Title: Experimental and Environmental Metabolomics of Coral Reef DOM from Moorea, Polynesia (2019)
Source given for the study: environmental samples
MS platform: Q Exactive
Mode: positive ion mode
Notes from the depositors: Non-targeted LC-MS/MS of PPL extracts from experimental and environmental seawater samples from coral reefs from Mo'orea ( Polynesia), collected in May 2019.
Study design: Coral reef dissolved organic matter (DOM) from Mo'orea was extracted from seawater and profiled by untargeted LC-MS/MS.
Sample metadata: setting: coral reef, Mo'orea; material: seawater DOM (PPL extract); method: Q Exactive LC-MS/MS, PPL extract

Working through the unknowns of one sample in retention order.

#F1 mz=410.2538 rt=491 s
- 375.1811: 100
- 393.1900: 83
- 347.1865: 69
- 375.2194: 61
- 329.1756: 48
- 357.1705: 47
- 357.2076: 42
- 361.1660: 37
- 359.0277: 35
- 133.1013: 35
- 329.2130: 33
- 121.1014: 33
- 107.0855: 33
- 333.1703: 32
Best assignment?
Likely formula C22H32O6 ([M+NH4]+, ion C22H36NO6+). (p = 0.97).
Peak assignments: 107.0855 = C8H11+ | 121.1014 = C9H13+ | 133.1013 = C10H13+ | 329.1756 = C20H25O4+ | 333.1703 = C19H25O5+ | 347.1865 = C20H27O5+

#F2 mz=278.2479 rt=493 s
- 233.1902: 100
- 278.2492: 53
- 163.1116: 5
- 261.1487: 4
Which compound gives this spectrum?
Composition C18H32NO+; not identified further. This scan alone may not settle the call. (p = 0.97).
Peak assignments: 163.1116 = C11H15O+ | 233.1902 = C16H25O+ | 278.2492 = C18H32NO+ precursor

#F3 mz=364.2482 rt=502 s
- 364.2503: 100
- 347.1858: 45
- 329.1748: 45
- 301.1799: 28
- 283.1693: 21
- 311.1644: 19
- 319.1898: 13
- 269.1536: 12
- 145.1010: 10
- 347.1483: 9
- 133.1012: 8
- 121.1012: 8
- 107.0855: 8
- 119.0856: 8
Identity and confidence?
Best ion formula, uncertain: C21H34NO4+. Another ion of the same compound would help confirm this. (p = 0.68).
Peak assignments: 107.0855 = C8H11+ | 119.0856 = C9H11+ | 121.1012 = C9H13+ | 133.1012 = C10H13+ | 145.1010 = C11H13+ | 269.1536 = C18H21O2+ | 283.1693 = C19H23O2+ | 301.1799 = C19H25O3+ | 319.1898 = C19H27O4+ | 364.2503 = C21H34NO4+ precursor

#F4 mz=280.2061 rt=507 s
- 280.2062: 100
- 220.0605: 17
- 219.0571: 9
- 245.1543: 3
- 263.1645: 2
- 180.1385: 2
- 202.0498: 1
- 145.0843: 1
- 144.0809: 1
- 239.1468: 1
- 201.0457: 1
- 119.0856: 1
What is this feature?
Best ion formula, uncertain: C20H26N+. This scan alone may not settle the call.

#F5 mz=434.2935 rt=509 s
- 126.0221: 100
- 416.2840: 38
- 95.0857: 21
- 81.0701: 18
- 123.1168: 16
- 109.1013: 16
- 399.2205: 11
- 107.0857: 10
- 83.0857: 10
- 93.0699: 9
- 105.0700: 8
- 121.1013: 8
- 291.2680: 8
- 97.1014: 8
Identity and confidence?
A weak lead: FA 20:1;O amide of taurine, C22H43NO5S, [M+H]+. (p = 0.76).
Peak assignments: 81.0701 = C6H9+ | 83.0857 = C6H11+ | 93.0699 = C7H9+ | 95.0857 = C7H11+ | 97.1014 = C7H13+ | 105.0700 = C8H9+ | 107.0857 = C8H11+ | 109.1013 = C8H13+ | 121.1013 = C9H13+ | 123.1168 = C9H15+ | 126.0221 = C2H8NO3S+ | 291.2680 = C20H35O+ | 416.2840 = C22H42NO4S+

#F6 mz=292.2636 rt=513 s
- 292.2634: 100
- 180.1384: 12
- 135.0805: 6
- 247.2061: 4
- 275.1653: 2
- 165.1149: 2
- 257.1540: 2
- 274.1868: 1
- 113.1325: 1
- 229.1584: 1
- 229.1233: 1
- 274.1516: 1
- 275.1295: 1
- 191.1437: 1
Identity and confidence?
Likely formula C19H33NO ([M+H]+, ion C19H34NO+). (p = 0.78).
Peak assignments: 113.1325 = C8H17+ | 135.0805 = C9H11O+ | 165.1149 = C10H15NO+• | 180.1384 = C11H18NO+ | 191.1437 = C13H19O+ | 247.2061 = C17H27O+ | 292.2634 = C19H34NO+ precursor

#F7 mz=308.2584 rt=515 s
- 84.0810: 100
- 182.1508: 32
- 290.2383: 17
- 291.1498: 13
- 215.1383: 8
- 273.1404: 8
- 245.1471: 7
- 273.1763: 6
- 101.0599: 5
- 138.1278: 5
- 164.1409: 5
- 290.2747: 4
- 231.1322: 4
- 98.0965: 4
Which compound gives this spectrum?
Likely formula C19H33NO2 ([M+H]+, ion C19H34NO2+). (p = 0.82).
Peak assignments: 84.0810 = C5H10N+ | 98.0965 = C6H12N+ | 101.0599 = C5H9O2+ | 138.1278 = C9H16N+

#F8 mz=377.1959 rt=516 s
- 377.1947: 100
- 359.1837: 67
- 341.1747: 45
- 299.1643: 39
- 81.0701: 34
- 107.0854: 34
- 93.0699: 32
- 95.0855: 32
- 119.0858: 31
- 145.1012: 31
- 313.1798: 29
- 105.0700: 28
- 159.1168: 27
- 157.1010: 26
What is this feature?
Likely formula C21H28O6 ([M+H]+, ion C21H29O6+). Likely class: Prenol lipids. (p = 0.90).
Peak assignments: 81.0701 = C6H9+ | 93.0699 = C7H9+ | 95.0855 = C7H11+ | 105.0700 = C8H9+ | 107.0854 = C8H11+ | 119.0858 = C9H11+ | 145.1012 = C11H13+ | 157.1010 = C12H13+ | 159.1168 = C12H15+ | 299.1643 = C19H23O3+ | 313.1798 = C20H25O3+ | 341.1747 = C21H25O4+ | 377.1947 = C21H29O6+ precursor
